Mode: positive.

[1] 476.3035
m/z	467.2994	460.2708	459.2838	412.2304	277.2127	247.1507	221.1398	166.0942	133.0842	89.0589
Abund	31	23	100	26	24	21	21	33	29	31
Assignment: Tentative composition C20H46NO11+. This scan alone may not settle the call. Observed at 845 s.

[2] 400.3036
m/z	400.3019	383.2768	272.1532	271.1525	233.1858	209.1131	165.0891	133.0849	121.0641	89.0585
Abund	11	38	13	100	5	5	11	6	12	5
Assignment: Fragment formulas: 383.2768 C22H39O5+, 271.1525 C14H23O5+. Tentatively Triton X-45(n=4), CC(C)(C)CC(C)(C)c1ccc(OCCOCCOCCOCCO)cc1 (C22H38O5, [M+NH4]+). Class: Benzene and substituted derivatives. Observed at 846 s.
Possible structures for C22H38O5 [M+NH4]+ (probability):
- Triton X-45(n=4), CC(C)(C)CC(C)(C)c1ccc(OCCOCCOCCOCCO)cc1: 0.68
- CCCCCC(C)(C)c1ccc(OCCOCCOCCOCCO)cc1: 0.03
- not listed: 0.29

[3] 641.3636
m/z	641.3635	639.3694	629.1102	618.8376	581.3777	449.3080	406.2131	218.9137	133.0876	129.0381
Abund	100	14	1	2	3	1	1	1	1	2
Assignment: Composition C32H58KO10+; not identified further. This ion alone may not settle the call. Observed at 849 s.

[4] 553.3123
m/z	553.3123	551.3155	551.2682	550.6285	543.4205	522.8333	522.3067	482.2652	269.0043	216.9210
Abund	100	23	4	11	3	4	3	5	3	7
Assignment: Tentative composition C28H50KO8+. This ion alone may not settle the call. Observed at 849 s.

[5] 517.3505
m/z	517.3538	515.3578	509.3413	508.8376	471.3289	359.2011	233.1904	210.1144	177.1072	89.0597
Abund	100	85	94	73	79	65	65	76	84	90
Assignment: Tentative composition C28H51O8+. What was isolated is the M+2 isotope of that ion. Observed at 849 s.

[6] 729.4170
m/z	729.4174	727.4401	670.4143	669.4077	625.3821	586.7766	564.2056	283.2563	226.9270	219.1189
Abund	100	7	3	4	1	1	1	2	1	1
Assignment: Composition C36H66KO12+; not identified further. This ion alone may not settle the call. Observed at 850 s.

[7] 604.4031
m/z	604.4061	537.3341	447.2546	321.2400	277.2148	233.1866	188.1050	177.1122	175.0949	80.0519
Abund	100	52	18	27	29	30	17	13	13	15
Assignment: Tentative composition C28H62NO10S+. This spectrum alone may not be enough to confirm it. Observed at 850 s.

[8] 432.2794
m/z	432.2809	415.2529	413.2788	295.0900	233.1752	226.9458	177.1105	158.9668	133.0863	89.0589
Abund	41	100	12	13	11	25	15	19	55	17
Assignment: Likely Nonaethylene glycol, OCCOCCOCCOCCOCCOCCOCCOCCOCCO (C18H38O10, [M+NH4]+). Class: Organooxygen compounds. This scan alone may not settle the call. Observed at 852 s.
Possible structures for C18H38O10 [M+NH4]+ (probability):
- Nonaethylene glycol, OCCOCCOCCOCCOCCOCCOCCOCCOCCO: 0.78
- not listed: 0.22

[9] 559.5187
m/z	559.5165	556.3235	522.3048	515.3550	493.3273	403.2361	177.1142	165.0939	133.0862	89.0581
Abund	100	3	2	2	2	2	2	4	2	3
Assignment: Tentative composition C34H68N2NaO2+. This ion alone may not settle the call. Observed at 853 s.

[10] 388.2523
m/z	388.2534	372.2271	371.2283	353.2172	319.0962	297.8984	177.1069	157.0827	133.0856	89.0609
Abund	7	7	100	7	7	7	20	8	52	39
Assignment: [M+NH4]+ of C16H34O9; probably Octaethylene glycol, OCCOCCOCCOCCOCCOCCOCCOCCO or a near isomer. This scan alone may not settle the call. Observed at 853 s.
Possible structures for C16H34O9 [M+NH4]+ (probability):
- Octaethylene glycol, OCCOCCOCCOCCOCCOCCOCCOCCO: 0.27
- not listed: 0.73

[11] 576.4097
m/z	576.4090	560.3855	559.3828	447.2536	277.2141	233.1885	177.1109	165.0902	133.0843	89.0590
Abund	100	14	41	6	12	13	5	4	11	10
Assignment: Assigned ions: 559.3828 C30H55O9+, 277.2141 C18H29O2+, 233.1885 C16H25O+. Likely Anapoe-X-114, CC(C)(C)CC(C)(C)c1ccc(OCCOCCOCCOCCOCCOCCOCCOCCO)cc1 (C30H54O9, [M+NH4]+). Class: Benzene and substituted derivatives. Observed at 855 s.
Possible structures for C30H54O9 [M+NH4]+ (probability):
- Anapoe-X-114, CC(C)(C)CC(C)(C)c1ccc(OCCOCCOCCOCCOCCOCCOCCOCCO)cc1: 0.75
- CCCCCCCCc1ccc(OCCOCCOCCOCCOCCOCCOCCOCCO)cc1: 0.04
- not listed: 0.21

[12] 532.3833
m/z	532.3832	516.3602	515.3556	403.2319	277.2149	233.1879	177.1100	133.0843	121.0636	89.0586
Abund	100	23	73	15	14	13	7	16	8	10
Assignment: Likely CC(C)(C)CC(C)(C)c1ccc(OCCOCCOCCOCCOCCOCCOCCO)cc1 (C28H50O8, [M+NH4]+). Class: Benzene and substituted derivatives. Observed at 855 s.
Possible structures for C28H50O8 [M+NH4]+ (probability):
- CC(C)(C)CC(C)(C)c1ccc(OCCOCCOCCOCCOCCOCCOCCO)cc1: 0.76
- CCCCCC(C)(C)c1ccc(OCCOCCOCCOCCOCCOCCOCCO)cc1: 0.04
- not listed: 0.20

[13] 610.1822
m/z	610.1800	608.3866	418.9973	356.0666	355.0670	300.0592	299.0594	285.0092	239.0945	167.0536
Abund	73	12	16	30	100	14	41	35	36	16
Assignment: Reads as siloxane background ion. This scan alone may not settle the call. Observed at 856 s.

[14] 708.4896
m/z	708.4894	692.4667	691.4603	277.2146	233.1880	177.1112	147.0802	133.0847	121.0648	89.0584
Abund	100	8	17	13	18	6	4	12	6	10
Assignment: Peaks explained: 691.4603 C36H67O12+, 277.2146 C18H29O2+, 233.1880 C16H25O+, 177.1112 C8H17O4+, 133.0847 C6H13O3+, 89.0584 C4H9O2+. Tentatively Octoxynol-11, CC(C)(C)CC(C)(C)c1ccc(OCCOCCOCCOCCOCCOCCOCCOCCOCCOCCOCCO)cc1 (C36H66O12, [M+NH4]+). Observed at 857 s.
Possible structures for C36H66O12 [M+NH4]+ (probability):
- Octoxynol-11, CC(C)(C)CC(C)(C)c1ccc(OCCOCCOCCOCCOCCOCCOCCOCCOCCOCCOCCO)cc1: 0.51
- CCCCCCCCc1ccc(OCCOCCOCCOCCOCCOCCOCCOCCOCCOCCOCCO)cc1: 0.11
- not listed: 0.38

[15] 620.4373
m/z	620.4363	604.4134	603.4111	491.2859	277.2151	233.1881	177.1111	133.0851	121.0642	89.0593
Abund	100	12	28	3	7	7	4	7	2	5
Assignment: Tentatively Igepal CA, CC(C)(C)CC(C)(C)c1ccc(OCCOCCOCCOCCOCCOCCOCCOCCOCCO)cc1 (C32H58O10, [M+NH4]+). Class: Benzene and substituted derivatives. Observed at 858 s.
Possible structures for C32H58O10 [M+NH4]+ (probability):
- Igepal CA, CC(C)(C)CC(C)(C)c1ccc(OCCOCCOCCOCCOCCOCCOCCOCCOCCO)cc1: 0.60
- CCCCCCCCc1ccc(OCCOCCOCCOCCOCCOCCOCCOCCOCCO)cc1: 0.13
- not listed: 0.27

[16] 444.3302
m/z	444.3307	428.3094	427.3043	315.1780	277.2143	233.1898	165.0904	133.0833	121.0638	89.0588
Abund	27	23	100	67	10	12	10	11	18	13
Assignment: Likely CC(C)(C)CC(C)(C)c1ccc(OCCOCCOCCOCCOCCO)cc1 (C24H42O6, [M+NH4]+). Class: Benzene and substituted derivatives. Observed at 861 s.
Possible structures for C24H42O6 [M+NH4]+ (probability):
- CC(C)(C)CC(C)(C)c1ccc(OCCOCCOCCOCCOCCO)cc1: 0.75
- CCCCCC(C)(C)c1ccc(OCCOCCOCCOCCOCCO)cc1: 0.05
- not listed: 0.20

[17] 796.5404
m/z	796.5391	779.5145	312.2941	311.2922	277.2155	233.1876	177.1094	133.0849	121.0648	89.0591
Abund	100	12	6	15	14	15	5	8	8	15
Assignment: Tentative composition C40H78NO14+. Observed at 861 s.

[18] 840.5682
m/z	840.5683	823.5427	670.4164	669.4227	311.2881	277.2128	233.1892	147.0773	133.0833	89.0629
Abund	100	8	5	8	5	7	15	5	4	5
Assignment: Composition C42H82NO15+; not identified further. This scan alone may not settle the call. Observed at 862 s.

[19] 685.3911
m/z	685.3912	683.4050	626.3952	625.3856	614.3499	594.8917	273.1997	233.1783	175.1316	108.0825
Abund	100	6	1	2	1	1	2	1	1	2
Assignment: Composition C34H62KO11+; not identified further. This ion alone may not settle the call. Observed at 862 s.

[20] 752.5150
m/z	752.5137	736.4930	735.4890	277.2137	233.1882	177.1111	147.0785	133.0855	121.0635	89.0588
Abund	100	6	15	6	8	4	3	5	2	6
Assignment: Peaks explained: 735.4890 C38H71O13+, 277.2137 C18H29O2+, 233.1882 C16H25O+. Tentatively CC(C)(C)CC(C)(C)c1ccc(OCCOCCOCCOCCOCCOCCOCCOCCOCCOCCOCCOCCO)cc1 or a related isomer (C38H70O13, [M+NH4]+). Observed at 863 s.
Possible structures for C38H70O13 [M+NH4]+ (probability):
- CC(C)(C)CC(C)(C)c1ccc(OCCOCCOCCOCCOCCOCCOCCOCCOCCOCCOCCOCCO)cc1: 0.47
- CCCCCCCCc1ccc(OCCOCCOCCOCCOCCOCCOCCOCCOCCOCCOCCOCCO)cc1: 0.12
- not listed: 0.41

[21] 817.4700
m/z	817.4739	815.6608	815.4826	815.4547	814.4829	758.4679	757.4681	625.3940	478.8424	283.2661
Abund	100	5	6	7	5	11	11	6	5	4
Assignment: Tentative composition C40H74KO14+. This ion alone may not settle the call. Observed at 866 s.

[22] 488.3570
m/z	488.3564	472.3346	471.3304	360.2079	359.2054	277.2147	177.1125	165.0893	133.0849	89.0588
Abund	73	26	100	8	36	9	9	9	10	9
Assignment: Fragments: 471.3304 C26H47O7+, 359.2054 C18H31O7+. Likely CC(C)(C)CC(C)(C)c1ccc(OCCOCCOCCOCCOCCOCCO)cc1 (C26H46O7, [M+NH4]+). Class: Benzene and substituted derivatives. Observed at 867 s.
Possible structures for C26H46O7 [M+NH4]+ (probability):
- CC(C)(C)CC(C)(C)c1ccc(OCCOCCOCCOCCOCCOCCO)cc1: 0.77
- not listed: 0.23

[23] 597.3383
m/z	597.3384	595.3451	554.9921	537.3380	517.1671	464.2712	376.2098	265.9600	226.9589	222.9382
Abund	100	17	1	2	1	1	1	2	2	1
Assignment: Composition C30H54KO9+; not identified further. This ion alone may not settle the call. Observed at 868 s.

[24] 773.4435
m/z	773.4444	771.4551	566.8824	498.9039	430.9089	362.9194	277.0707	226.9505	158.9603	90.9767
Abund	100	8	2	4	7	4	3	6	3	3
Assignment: Tentative composition C41H66NaO12+. This scan alone may not settle the call. Observed at 875 s.

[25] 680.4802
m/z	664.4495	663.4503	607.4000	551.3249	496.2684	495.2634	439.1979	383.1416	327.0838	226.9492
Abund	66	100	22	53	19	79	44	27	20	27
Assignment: Tentative composition C42H67NO4P+. Class: Organic phosphoric acids and derivatives. This scan alone may not settle the call. Observed at 876 s.

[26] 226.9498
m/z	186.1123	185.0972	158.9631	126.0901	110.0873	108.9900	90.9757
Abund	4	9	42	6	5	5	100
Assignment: Probably not a sample metabolite as such: salt cluster ion, C3HO4F3Na3+. This scan alone may not settle the call. Observed at 876 s.

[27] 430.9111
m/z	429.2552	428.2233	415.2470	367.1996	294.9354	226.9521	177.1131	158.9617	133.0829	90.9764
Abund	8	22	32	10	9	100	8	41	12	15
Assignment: Reads as inorganic or metal-containing ion. This scan alone may not settle the call. Observed at 877 s.

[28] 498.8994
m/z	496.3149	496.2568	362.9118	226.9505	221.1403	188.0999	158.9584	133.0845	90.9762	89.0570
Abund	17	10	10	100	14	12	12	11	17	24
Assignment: Reads as inorganic or metal-containing ion. This scan alone may not settle the call. Observed at 877 s.

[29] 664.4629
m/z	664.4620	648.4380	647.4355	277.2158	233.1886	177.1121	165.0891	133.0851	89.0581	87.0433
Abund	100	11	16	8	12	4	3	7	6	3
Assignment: Tentatively Oxtoxynol-10, CC(C)(C)CC(C)(C)c1ccc(OCCOCCOCCOCCOCCOCCOCCOCCOCCOCCO)cc1 (C34H62O11, [M+NH4]+). Class: Benzene and substituted derivatives. Observed at 879 s.
Possible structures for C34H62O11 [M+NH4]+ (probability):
- Oxtoxynol-10, CC(C)(C)CC(C)(C)c1ccc(OCCOCCOCCOCCOCCOCCOCCOCCOCCOCCO)cc1: 0.59
- CCCCCCCCc1ccc(OCCOCCOCCOCCOCCOCCOCCOCCOCCOCCO)cc1: 0.10
- CCCCCC(C)(C)c1ccc(OCCOCCOCCOCCOCCOCCOCCOCCOCCOCCO)cc1: 0.04
- not listed: 0.27

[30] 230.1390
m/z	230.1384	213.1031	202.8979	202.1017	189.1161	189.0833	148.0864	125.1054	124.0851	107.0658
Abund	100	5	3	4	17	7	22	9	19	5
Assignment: Composition C12H16N5+; not identified further. This scan alone may not settle the call. Observed at 879 s.

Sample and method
Species: Citrus sinensis
MS platform: maXis 4G
Material: leaf
Extract: ethanol (100%)
Dataset: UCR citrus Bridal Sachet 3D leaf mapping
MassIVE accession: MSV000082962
